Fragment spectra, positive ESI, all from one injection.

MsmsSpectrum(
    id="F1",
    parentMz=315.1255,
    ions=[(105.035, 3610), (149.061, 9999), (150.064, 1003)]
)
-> [M+H]+ of C18H18O5; probably Diethylene glycol dibenzoate, O=C(OCCOCCOC(=O)c1ccccc1)c1ccccc1 or a near isomer. (p = 0.89). tR 164 s.
Possible structures for C18H18O5 [M+H]+ (probability): 48% Diethylene glycol dibenzoate, O=C(OCCOCCOC(=O)c1ccccc1)c1ccccc1 | 52% none of these
Fragment ions: 105.035: C7H5O+ | 149.061: C9H9O2+

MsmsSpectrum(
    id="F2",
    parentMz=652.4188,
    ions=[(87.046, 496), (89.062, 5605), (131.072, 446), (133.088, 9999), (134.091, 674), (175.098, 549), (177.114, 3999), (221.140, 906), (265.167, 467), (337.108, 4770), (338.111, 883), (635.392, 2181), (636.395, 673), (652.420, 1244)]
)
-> Tentatively HO-PEG14-OH, OCCOCCOCCOCCOCCOCCOCCOCCOCCOCCOCCOCCOCCOCCO (C28H58O15, [M+NH4]+). Class: Organooxygen compounds. (p = 0.60). tR 209 s.
Possible structures for C28H58O15 [M+NH4]+ (probability): 60% HO-PEG14-OH, OCCOCCOCCOCCOCCOCCOCCOCCOCCOCCOCCOCCOCCOCCO | 40% none of these
Fragment ions: 87.046: C4H7O2+ | 89.062: C4H9O2+ | 131.072: C6H11O3+ | 133.088: C6H13O3+ | 175.098: C8H15O4+ | 177.114: C8H17O4+ | 221.140: C10H21O5+ | 265.167: C12H25O6+ | 635.392: C28H59O15+ | 652.420: precursor

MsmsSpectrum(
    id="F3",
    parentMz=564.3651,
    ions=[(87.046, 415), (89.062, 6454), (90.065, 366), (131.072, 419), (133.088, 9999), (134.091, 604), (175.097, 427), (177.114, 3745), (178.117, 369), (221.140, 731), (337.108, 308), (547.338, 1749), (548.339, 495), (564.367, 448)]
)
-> [M+NH4]+ of C24H50O13; a weak lead is dodecaethylene glycol, OCCOCCOCCOCCOCCOCCOCCOCCOCCOCCOCCOCCO or something close to it. This scan alone may not settle the call. (p = 0.58). tR 199 s.
Possible structures for C24H50O13 [M+NH4]+ (probability): 38% dodecaethylene glycol, OCCOCCOCCOCCOCCOCCOCCOCCOCCOCCOCCOCCO | 62% none of these
Fragment ions: 87.046: C4H7O2+ | 89.062: C4H9O2+ | 131.072: C6H11O3+ | 133.088: C6H13O3+ | 175.097: C8H15O4+ | 177.114: C8H17O4+ | 221.140: C10H21O5+ | 547.338: C24H51O13+ | 564.367: precursor

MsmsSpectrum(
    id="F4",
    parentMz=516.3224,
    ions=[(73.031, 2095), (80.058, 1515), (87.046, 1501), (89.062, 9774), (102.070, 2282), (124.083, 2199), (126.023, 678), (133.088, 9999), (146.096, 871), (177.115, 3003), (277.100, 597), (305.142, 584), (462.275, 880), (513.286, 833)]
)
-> Best ion formula, uncertain: C26H46NO9+. This scan alone may not settle the call. tR 239 s.

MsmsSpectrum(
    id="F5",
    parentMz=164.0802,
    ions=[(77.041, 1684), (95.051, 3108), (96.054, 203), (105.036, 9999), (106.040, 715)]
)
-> Best ion formula, uncertain: C10H11O2+. The selected precursor is its M+1 isotope peak. tR 267 s.

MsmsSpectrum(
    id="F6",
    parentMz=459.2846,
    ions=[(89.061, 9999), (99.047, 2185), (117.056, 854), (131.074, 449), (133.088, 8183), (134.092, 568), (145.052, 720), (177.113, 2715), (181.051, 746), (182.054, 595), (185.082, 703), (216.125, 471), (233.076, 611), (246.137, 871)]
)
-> Likely decaethylene glycol, OCCOCCOCCOCCOCCOCCOCCOCCOCCOCCO (C20H42O11, [M+H]+). Class: Organooxygen compounds. (p = 0.84). tR 188 s.
Possible structures for C20H42O11 [M+H]+ (probability): 84% decaethylene glycol, OCCOCCOCCOCCOCCOCCOCCOCCOCCOCCO | 16% none of these
Fragment ions: 89.061: C4H9O2+ | 117.056: C5H9O3+ | 133.088: C6H13O3+ | 145.052: C6H9O4+ | 177.113: C8H17O4+ | 181.051: C9H9O4+ | 185.082: C9H13O4+

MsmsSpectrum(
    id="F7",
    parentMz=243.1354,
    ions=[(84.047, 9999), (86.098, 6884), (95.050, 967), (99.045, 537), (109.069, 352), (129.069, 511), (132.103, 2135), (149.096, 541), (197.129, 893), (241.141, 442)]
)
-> The ion is C11H19N2O4+. Some main peaks are unassigned, so the spectrum may be mixed. tR 154 s.

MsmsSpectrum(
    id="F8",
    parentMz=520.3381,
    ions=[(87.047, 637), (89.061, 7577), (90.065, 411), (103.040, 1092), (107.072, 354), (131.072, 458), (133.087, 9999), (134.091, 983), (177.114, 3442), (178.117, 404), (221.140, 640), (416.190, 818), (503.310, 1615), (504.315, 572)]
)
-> Likely undecaethylene glycol, OCCOCCOCCOCCOCCOCCOCCOCCOCCOCCOCCO (C22H46O12, [M+NH4]+). (p = 0.84). tR 194 s.
Possible structures for C22H46O12 [M+NH4]+ (probability): 84% undecaethylene glycol, OCCOCCOCCOCCOCCOCCOCCOCCOCCOCCOCCO | 16% none of these
Fragment ions: 89.061: C4H9O2+ | 103.040: C4H7O3+ | 131.072: C6H11O3+ | 133.087: C6H13O3+ | 177.114: C8H17O4+ | 221.140: C10H21O5+ | 503.310: C22H47O12+

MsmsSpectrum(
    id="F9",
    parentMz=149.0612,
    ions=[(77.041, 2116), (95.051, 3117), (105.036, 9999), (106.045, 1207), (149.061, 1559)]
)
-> Best ion formula, uncertain: C9H9O2+. This scan alone may not settle the call. (p = 0.83). tR 275 s.
Possible structures (probability): 17% 2-Hydroxyethyl benzoate, O=C(OCCO)c1ccccc1 as [M+H-H2O]+ | 12% Vinyl benzoate, C=COC(=O)c1ccccc1 as [M+H]+ | 71% none of these
Fragment ions: 95.051: C6H7O+ | 105.036: C7H5O+ | 149.061: precursor

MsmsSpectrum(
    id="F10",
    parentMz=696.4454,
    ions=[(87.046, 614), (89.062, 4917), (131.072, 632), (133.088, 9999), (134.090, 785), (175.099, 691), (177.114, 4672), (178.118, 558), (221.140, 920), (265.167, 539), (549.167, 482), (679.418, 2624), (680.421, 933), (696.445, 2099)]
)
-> Tentatively HO-PEG15-OH, OCCOCCOCCOCCOCCOCCOCCOCCOCCOCCOCCOCCOCCOCCOCCO (C30H62O16, [M+NH4]+). This scan alone may not settle the call. (p = 0.51). tR 212 s.
Possible structures for C30H62O16 [M+NH4]+ (probability): 51% HO-PEG15-OH, OCCOCCOCCOCCOCCOCCOCCOCCOCCOCCOCCOCCOCCOCCOCCO | 49% none of these
Fragment ions: 87.046: C4H7O2+ | 89.062: C4H9O2+ | 131.072: C6H11O3+ | 133.088: C6H13O3+ | 175.099: C8H15O4+ | 177.114: C8H17O4+ | 221.140: C10H21O5+ | 265.167: C12H25O6+ | 679.418: C30H63O16+ | 696.445: precursor

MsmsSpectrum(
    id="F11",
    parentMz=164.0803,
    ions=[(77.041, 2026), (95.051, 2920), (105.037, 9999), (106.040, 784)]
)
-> Best ion formula, uncertain: C10H11O2+. The selected precursor is its M+1 isotope peak. tR 272 s.

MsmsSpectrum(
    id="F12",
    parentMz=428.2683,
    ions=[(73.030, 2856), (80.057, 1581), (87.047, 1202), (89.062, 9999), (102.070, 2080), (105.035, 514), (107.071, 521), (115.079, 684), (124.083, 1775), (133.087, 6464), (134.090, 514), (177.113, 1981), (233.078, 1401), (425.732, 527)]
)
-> Best ion formula, uncertain: C22H38NO7+. The call may need more than this one scan. Some main peaks are unassigned, so the spectrum may be mixed. tR 228 s.

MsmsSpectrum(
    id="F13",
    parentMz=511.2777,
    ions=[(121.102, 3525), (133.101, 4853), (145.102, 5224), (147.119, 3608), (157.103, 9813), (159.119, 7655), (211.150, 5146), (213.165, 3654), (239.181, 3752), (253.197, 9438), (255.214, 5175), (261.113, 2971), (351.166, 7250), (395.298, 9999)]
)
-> Likely formula C27H42O7S ([M+H]+, ion C27H43O7S+). Class: Steroids and steroid derivatives. (p = 0.74). tR 272 s.
Fragment ions: 121.102: C9H13+ | 133.101: C10H13+ | 145.102: C11H13+ | 147.119: C11H15+ | 157.103: C12H13+ | 159.119: C12H15+ | 213.165: C16H21+ | 261.113: C15H17O4+ | 351.166: C19H27O4S+ | 395.298: C24H43O2S+

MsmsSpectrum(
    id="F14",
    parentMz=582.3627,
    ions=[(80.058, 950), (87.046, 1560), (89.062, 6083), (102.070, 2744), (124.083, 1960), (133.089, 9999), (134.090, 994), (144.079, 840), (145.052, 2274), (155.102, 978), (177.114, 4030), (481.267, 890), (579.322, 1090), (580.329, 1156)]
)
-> Best ion formula, uncertain: C38H48NO4+. Another ion of the same compound would help confirm this. (p = 0.53). tR 247 s.
Fragment ions: 87.046: C4H7O2+ | 145.052: C6H9O4+

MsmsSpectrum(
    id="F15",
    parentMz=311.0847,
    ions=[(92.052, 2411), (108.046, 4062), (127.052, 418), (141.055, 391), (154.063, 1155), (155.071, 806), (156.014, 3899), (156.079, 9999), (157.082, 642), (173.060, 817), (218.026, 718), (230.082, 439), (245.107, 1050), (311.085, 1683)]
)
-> Tentatively Sulfadimethoxine, COc1cc(NS(=O)(=O)c2ccc(N)cc2)nc(OC)n1 (C12H14N4O4S, [M+H]+). This scan alone may not settle the call. (p = 0.63). tR 233 s.
Possible structures for C12H14N4O4S [M+H]+ (probability): 63% Sulfadimethoxine, COc1cc(NS(=O)(=O)c2ccc(N)cc2)nc(OC)n1 | 7% sulphamoprine, COc1cc(OC)nc(NS(=O)(=O)c2ccc(N)cc2)n1 | 4% Sulfadoxine, COc1ncnc(NS(=O)(=O)c2ccc(N)cc2)c1OC | 26% none of these
Fragment ions: 108.046: C6H6NO+ | 127.052: C5H7N2O2+ | 155.071: C8H11O3+ | 156.014: C6H6NO2S+ | 245.107: C12H13N4O2+ | 311.085: precursor

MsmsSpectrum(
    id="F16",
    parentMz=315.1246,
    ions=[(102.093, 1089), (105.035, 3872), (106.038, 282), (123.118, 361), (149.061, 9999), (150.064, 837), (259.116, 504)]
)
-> [M+H]+ of C18H18O5; probably Diethylene glycol dibenzoate, O=C(OCCOCCOC(=O)c1ccccc1)c1ccccc1 or a near isomer. (p = 0.89). tR 144 s.
Possible structures for C18H18O5 [M+H]+ (probability): 48% Diethylene glycol dibenzoate, O=C(OCCOCCOC(=O)c1ccccc1)c1ccccc1 | 52% none of these
Fragment ions: 105.035: C7H5O+ | 149.061: C9H9O2+

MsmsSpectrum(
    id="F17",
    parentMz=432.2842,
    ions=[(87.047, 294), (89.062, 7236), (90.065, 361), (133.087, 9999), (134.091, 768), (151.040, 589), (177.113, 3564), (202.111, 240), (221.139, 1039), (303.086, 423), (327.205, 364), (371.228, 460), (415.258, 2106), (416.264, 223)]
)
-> Likely Nonaethylene glycol, OCCOCCOCCOCCOCCOCCOCCOCCOCCO (C18H38O10, [M+NH4]+). Class: Organooxygen compounds. (p = 0.87). tR 178 s.
Possible structures for C18H38O10 [M+NH4]+ (probability): 87% Nonaethylene glycol, OCCOCCOCCOCCOCCOCCOCCOCCOCCO | 13% none of these
Fragment ions: 89.062: C4H9O2+ | 133.087: C6H13O3+ | 151.040: C8H7O3+ | 177.113: C8H17O4+ | 221.139: C10H21O5+ | 371.228: C16H35O9+ | 415.258: C18H39O10+

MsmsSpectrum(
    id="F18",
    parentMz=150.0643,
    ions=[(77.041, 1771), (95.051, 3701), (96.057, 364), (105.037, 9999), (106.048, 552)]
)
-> Likely formula C7H7N3O ([M+H]+, ion C7H8N3O+). Some main peaks are unassigned, so the spectrum may be mixed. tR 167 s.

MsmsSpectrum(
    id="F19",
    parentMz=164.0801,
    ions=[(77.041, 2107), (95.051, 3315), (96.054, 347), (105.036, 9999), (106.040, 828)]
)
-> Best ion formula, uncertain: C10H11O2+. The selected precursor is its M+1 isotope peak. tR 268 s.

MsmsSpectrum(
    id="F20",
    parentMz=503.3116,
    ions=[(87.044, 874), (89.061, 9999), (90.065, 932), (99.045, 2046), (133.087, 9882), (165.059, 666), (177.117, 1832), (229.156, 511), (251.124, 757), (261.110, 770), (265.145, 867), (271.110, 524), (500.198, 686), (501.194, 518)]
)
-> Likely undecaethylene glycol, OCCOCCOCCOCCOCCOCCOCCOCCOCCOCCOCCO (C22H46O12, [M+H]+). This scan alone may not settle the call. (p = 0.71). tR 194 s.
Possible structures for C22H46O12 [M+H]+ (probability): 71% undecaethylene glycol, OCCOCCOCCOCCOCCOCCOCCOCCOCCOCCOCCO | 29% none of these
Fragment ions: 87.044: C4H7O2+ | 89.061: C4H9O2+ | 99.045: C5H7O2+ | 133.087: C6H13O3+ | 261.110: C15H17O4+ | 265.145: C15H21O4+

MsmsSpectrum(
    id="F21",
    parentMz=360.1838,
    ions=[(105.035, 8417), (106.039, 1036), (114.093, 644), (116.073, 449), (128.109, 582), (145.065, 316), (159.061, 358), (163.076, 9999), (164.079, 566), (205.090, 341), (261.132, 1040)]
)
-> Tentatively Di(propylene glycol) dibenzoate, CC(COCC(C)OC(=O)c1ccccc1)OC(=O)c1ccccc1 (C20H22O5, [M+NH4]+). Class: Benzene and substituted derivatives. (p = 0.62). tR 169 s.
Possible structures for C20H22O5 [M+NH4]+ (probability): 62% Di(propylene glycol) dibenzoate, CC(COCC(C)OC(=O)c1ccccc1)OC(=O)c1ccccc1 | 14% 2-(2-benzoyloxypropoxy)propyl benzoate, CC(COC(=O)c1ccccc1)OCC(C)OC(=O)c1ccccc1 | 6% 2-(1-benzoyloxypropan-2-yloxy)propyl benzoate, CC(COC(=O)c1ccccc1)OC(C)COC(=O)c1ccccc1 | 4% 3-(3-benzoyloxypropoxy)propyl benzoate, O=C(OCCCOCCCOC(=O)c1ccccc1)c1ccccc1 | 14% none of these
Fragment ions: 105.035: C7H5O+ | 163.076: C10H11O2+

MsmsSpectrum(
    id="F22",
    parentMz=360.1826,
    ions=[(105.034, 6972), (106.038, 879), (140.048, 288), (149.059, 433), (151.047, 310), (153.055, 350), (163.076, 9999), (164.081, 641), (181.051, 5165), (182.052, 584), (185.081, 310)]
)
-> Tentatively Di(propylene glycol) dibenzoate, CC(COCC(C)OC(=O)c1ccccc1)OC(=O)c1ccccc1 (C20H22O5, [M+NH4]+). Class: Benzene and substituted derivatives. (p = 0.61). tR 138 s.
Possible structures for C20H22O5 [M+NH4]+ (probability): 61% Di(propylene glycol) dibenzoate, CC(COCC(C)OC(=O)c1ccccc1)OC(=O)c1ccccc1 | 14% 2-(2-benzoyloxypropoxy)propyl benzoate, CC(COC(=O)c1ccccc1)OCC(C)OC(=O)c1ccccc1 | 6% 2-(1-benzoyloxypropan-2-yloxy)propyl benzoate, CC(COC(=O)c1ccccc1)OC(C)COC(=O)c1ccccc1 | 4% 3-(3-benzoyloxypropoxy)propyl benzoate, O=C(OCCCOCCCOC(=O)c1ccccc1)c1ccccc1 | 15% none of these
Fragment ions: 105.034: C7H5O+ | 149.059: C9H9O2+ | 163.076: C10H11O2+ | 181.051: C9H9O4+

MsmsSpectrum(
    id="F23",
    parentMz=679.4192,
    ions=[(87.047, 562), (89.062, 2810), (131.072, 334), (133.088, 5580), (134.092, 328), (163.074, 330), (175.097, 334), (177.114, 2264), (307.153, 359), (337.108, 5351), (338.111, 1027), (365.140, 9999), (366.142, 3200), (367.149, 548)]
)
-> The ion is C30H63O16+. This scan alone may not settle the call. tR 214 s.

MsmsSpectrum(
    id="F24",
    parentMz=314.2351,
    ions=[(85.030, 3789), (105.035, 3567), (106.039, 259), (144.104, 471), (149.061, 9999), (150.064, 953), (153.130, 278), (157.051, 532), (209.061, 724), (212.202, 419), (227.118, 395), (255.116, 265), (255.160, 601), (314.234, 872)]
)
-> The ion is C17H32NO4+. This scan alone may not settle the call. (p = 0.91). tR 275 s.
Fragment ions: 85.030: C4H5O2+ | 105.035: C7H5O+ | 144.104: C7H14NO2+ | 149.061: C9H9O2+ | 157.051: C7H9O4+ | 212.202: C13H26NO+ | 255.160: C14H23O4+ | 314.234: precursor

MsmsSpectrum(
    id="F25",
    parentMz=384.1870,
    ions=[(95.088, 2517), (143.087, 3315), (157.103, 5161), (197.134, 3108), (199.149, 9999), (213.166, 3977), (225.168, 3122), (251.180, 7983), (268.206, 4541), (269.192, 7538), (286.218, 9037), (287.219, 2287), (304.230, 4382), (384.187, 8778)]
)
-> Likely formula C19H29NO5S ([M+H]+, ion C19H30NO5S+). Class: Steroids and steroid derivatives. (p = 0.85). tR 164 s.
Fragment ions: 143.087: C11H11+ | 157.103: C12H13+ | 197.134: C15H17+ | 199.149: C15H19+ | 225.168: C14H25S+ | 269.192: C16H29OS+ | 286.218: C19H28NO+ | 304.230: C19H30NO2+ | 384.187: precursor

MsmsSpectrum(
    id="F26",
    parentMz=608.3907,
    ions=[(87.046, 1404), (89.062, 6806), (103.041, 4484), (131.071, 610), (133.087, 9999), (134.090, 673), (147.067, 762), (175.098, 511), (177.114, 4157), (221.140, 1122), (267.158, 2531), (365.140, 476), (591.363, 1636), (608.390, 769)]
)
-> Tentatively HO-PEG13-OH, OCCOCCOCCOCCOCCOCCOCCOCCOCCOCCOCCOCCOCCO (C26H54O14, [M+NH4]+). This scan alone may not settle the call. (p = 0.66). tR 206 s.
Possible structures for C26H54O14 [M+NH4]+ (probability): 66% HO-PEG13-OH, OCCOCCOCCOCCOCCOCCOCCOCCOCCOCCOCCOCCOCCO | 34% none of these
Fragment ions: 87.046: C4H7O2+ | 89.062: C4H9O2+ | 103.041: C4H7O3+ | 131.071: C6H11O3+ | 133.087: C6H13O3+ | 147.067: C6H11O4+ | 175.098: C8H15O4+ | 177.114: C8H17O4+ | 221.140: C10H21O5+ | 267.158: C15H23O4+ | 591.363: C26H55O14+ | 608.390: precursor

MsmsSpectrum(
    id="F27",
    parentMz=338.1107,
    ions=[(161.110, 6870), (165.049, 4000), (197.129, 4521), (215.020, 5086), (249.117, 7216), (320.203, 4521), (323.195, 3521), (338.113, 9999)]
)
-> Best ion formula, uncertain: C18H18NaO5+. The selected precursor is its M+1 isotope peak. tR 195 s.

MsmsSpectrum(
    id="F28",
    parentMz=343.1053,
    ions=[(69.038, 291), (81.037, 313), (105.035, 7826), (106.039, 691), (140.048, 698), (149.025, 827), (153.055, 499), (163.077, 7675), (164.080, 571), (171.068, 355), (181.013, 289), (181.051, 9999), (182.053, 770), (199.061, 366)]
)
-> [M+H-H2O]+ of C15H20O10; a weak lead is COc1cc(C(=O)OCC2OC(O)C(O)C(O)C2O)cc(OC)c1O or something close to it. (p = 0.51). tR 203 s.
Possible structures for C15H20O10 [M+H-H2O]+ (probability): 30% COc1cc(C(=O)OCC2OC(O)C(O)C(O)C2O)cc(OC)c1O | 8% Benzoic acid + 1O, 2MeO, O-Hex, COc1cc(C(=O)OC2OC(CO)C(O)C(O)C2O)cc(OC)c1O | 5% COc1cc(C(=O)OC2C(O)OC(CO)C(O)C2O)cc(OC)c1O | 4% COc1cc(C(=O)OC2C(O)C(O)OC(CO)C2O)cc(OC)c1O (in silico) | 53% none of these
Fragment ions: 105.035: C7H5O+ | 149.025: C8H5O3+ | 153.055: C8H9O3+ | 163.077: C10H11O2+ | 181.051: C9H9O4+

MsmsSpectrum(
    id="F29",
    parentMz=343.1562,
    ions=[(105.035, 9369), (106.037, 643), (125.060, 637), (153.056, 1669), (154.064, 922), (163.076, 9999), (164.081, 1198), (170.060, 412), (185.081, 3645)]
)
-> [M+H]+ of C20H22O5; probably Di(propylene glycol) dibenzoate, CC(COCC(C)OC(=O)c1ccccc1)OC(=O)c1ccccc1 or a near isomer. (p = 0.74). tR 133 s.
Possible structures for C20H22O5 [M+H]+ (probability): 41% Di(propylene glycol) dibenzoate, CC(COCC(C)OC(=O)c1ccccc1)OC(=O)c1ccccc1 | 19% 2-(2-benzoyloxypropoxy)propyl benzoate, CC(COC(=O)c1ccccc1)OCC(C)OC(=O)c1ccccc1 | 9% 3-(3-benzoyloxypropoxy)propyl benzoate, O=C(OCCCOCCCOC(=O)c1ccccc1)c1ccccc1 | 7% 2-(1-benzoyloxypropan-2-yloxy)propyl benzoate, CC(COC(=O)c1ccccc1)OC(C)COC(=O)c1ccccc1 | 24% none of these
Fragment ions: 105.035: C7H5O+ | 125.060: C7H9O2+ | 153.056: C8H9O3+ | 163.076: C10H11O2+ | 185.081: C9H13O4+

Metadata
Organism: Homo sapiens
MS platform: maXis
Preparation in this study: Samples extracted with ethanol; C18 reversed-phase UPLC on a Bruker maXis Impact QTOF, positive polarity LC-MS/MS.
Method: C18 RP-UPLC maXis Impact positive mode
Material: feces
Clinical group: healthy late preterm infant
Accession: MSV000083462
